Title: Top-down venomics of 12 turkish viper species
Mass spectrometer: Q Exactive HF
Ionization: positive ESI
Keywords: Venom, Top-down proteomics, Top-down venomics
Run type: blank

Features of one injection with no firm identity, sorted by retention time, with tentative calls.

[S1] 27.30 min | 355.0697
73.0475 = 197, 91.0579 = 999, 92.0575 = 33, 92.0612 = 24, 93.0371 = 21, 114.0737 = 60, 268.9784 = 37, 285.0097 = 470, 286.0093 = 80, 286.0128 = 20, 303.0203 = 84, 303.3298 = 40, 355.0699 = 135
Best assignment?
Likely siloxane background ion. (p = 0.95)

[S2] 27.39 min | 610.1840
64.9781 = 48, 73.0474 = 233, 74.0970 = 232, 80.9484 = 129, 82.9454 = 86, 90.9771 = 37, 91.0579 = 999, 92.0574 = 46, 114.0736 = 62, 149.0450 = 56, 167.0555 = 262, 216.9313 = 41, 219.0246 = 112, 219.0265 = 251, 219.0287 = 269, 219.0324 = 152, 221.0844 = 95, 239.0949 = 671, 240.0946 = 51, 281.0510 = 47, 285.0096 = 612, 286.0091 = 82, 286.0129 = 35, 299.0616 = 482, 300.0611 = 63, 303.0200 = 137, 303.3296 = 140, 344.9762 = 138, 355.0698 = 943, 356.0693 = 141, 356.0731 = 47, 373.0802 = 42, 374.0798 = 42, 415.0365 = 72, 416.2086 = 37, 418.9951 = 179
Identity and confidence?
Likely siloxane background ion. (p = 0.95)

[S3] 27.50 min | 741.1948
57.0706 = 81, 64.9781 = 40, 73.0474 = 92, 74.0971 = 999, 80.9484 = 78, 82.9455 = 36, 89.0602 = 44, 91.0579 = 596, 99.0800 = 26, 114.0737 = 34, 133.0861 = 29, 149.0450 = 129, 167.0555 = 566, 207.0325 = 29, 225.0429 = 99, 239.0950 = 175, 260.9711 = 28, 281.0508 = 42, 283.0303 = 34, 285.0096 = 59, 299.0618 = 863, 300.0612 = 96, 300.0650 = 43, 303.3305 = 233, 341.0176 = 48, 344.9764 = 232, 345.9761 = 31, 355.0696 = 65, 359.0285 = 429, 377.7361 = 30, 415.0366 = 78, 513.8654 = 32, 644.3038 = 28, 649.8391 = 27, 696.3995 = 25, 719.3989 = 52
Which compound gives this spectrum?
Likely siloxane background ion. (p = 0.95)

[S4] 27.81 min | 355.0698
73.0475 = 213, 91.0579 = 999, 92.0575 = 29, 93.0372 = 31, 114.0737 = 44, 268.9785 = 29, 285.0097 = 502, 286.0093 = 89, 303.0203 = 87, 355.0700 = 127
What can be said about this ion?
Likely siloxane background ion. (p = 0.95)

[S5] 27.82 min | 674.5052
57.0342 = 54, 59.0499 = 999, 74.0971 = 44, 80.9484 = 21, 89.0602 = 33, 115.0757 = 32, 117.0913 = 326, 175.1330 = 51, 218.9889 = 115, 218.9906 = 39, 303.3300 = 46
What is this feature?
[M+NH4]+ of C33H68O12, probably PPG (11), CC(O)COC(C)COC(C)COC(C)COC(C)COC(C)COC(C)COC(C)COC(C)COC(C)COC(C)CO. Likely class: Organooxygen compounds. (p = 0.85).
Annotated peaks: m/z 57.0342 C3H5O+; m/z 59.0499 C3H7O+; m/z 117.0913 C6H13O2+; m/z 175.1330 C9H19O3+
Possible structures for C33H68O12 [M+NH4]+ (probability): 85% PPG (11), CC(O)COC(C)COC(C)COC(C)COC(C)COC(C)COC(C)COC(C)COC(C)COC(C)COC(C)CO; 15% something else

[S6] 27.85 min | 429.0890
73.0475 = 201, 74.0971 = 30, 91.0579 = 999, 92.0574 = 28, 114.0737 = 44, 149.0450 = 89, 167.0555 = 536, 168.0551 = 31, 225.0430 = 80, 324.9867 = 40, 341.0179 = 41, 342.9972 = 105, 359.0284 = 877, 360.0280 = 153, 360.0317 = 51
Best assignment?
Likely siloxane background ion. (p = 0.95)

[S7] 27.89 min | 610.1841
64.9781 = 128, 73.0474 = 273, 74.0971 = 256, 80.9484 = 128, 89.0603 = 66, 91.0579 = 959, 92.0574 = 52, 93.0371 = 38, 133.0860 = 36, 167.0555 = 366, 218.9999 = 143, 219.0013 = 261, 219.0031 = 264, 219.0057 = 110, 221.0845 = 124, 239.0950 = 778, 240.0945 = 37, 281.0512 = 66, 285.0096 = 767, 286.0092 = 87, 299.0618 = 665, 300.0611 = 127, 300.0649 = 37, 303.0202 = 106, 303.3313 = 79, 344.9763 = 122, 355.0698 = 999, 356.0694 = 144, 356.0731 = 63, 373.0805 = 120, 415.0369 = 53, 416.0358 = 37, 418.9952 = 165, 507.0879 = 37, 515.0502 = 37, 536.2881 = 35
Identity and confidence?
Likely siloxane background ion. (p = 0.95)

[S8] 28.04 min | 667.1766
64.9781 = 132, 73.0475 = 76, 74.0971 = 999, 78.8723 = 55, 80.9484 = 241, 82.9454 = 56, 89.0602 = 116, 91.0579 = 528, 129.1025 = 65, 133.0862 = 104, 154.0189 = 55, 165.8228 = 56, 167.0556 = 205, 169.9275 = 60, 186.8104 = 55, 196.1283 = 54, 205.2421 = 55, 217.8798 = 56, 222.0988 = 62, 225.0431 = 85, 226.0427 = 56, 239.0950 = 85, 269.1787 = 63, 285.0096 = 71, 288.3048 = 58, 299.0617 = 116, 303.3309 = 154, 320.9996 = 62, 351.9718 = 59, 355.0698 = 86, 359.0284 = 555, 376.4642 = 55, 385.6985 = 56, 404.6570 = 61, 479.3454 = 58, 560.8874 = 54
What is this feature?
Not annotated.

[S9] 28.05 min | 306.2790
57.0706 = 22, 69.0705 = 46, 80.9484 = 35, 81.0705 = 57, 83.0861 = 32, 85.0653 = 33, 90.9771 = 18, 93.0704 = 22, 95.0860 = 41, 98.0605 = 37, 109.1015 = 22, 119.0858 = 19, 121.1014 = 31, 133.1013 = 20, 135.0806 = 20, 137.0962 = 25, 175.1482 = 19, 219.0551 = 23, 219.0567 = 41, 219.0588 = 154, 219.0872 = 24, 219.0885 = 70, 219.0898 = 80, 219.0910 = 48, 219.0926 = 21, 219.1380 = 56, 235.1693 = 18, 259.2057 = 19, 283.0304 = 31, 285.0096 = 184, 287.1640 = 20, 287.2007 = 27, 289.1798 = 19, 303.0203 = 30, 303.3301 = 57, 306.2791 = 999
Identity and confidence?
Ion formula probably C20H36NO+.

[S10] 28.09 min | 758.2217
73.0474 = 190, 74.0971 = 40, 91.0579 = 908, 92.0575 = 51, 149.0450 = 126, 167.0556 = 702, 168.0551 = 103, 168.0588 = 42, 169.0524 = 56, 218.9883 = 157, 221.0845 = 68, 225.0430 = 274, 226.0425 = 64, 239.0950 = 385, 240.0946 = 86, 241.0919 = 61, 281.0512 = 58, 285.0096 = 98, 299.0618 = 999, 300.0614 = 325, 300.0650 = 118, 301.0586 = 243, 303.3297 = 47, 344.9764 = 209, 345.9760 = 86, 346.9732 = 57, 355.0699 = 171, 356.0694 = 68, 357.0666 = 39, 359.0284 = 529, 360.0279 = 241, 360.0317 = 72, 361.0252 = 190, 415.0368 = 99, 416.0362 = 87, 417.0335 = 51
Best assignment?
Likely siloxane background ion. (p = 0.95)

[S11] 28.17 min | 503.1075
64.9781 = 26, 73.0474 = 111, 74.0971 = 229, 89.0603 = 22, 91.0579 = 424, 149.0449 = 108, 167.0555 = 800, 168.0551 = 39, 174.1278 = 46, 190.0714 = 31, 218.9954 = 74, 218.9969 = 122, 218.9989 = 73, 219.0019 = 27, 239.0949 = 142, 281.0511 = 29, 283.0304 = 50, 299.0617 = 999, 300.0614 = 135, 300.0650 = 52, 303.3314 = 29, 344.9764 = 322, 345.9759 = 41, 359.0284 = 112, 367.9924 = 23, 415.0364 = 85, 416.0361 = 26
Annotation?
Likely siloxane background ion. (p = 0.95)

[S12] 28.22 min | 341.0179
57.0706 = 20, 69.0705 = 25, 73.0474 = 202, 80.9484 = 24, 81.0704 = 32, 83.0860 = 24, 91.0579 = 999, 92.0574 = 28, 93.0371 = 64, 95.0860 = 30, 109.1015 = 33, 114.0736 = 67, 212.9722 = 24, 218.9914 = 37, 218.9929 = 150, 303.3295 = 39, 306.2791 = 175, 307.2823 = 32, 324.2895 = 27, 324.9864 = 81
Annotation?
Tentative formulas, best first: C14H14ClN2O2S2+ (52% of fragment height).

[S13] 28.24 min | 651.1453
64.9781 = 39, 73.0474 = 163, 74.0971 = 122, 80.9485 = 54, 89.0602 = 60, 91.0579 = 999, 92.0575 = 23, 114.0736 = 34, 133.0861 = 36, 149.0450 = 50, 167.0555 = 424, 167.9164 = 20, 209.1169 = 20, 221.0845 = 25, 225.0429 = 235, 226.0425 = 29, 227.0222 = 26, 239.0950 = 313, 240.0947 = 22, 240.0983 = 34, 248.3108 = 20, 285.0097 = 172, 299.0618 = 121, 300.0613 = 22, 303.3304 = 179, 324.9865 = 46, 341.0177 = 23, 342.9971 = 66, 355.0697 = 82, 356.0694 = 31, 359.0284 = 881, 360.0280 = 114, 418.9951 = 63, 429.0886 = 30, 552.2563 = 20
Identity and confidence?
Likely siloxane background ion. (p = 0.95)

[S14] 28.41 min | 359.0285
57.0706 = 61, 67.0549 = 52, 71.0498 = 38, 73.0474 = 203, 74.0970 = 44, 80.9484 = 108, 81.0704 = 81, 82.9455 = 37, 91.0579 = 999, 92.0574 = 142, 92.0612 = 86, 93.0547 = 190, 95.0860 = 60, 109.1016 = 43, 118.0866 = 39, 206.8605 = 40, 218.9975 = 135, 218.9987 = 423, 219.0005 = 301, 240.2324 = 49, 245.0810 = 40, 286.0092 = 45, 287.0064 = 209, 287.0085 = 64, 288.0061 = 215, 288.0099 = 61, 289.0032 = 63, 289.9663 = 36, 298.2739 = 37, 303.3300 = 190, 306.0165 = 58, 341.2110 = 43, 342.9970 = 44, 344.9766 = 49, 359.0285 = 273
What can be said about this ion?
Not annotated.

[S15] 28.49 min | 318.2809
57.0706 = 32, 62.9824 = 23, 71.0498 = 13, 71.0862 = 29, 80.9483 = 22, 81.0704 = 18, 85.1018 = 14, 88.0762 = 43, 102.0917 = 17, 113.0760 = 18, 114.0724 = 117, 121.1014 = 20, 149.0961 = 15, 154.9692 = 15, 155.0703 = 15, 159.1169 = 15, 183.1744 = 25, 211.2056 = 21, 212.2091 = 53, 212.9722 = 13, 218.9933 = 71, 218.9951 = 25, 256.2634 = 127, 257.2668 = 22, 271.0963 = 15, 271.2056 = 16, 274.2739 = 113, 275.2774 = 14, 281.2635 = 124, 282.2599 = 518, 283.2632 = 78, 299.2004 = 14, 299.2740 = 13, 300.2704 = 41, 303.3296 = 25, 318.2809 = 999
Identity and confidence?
Losses from the precursor: 2 H2O to 282.2599. Tentative formulas, best first: C18H37FNO2+ (67% of fragment height).

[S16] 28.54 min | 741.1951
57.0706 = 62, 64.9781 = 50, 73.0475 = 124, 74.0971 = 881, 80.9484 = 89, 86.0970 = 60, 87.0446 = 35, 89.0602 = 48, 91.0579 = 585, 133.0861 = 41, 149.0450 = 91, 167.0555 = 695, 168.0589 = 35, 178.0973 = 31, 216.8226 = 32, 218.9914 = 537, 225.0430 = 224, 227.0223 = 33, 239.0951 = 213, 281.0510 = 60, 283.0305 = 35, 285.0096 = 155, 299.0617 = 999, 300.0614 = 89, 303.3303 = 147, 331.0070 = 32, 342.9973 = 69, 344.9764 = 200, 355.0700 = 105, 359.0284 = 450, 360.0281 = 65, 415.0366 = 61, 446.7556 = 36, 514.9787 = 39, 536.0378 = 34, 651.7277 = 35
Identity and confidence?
Likely siloxane background ion. (p = 0.95)
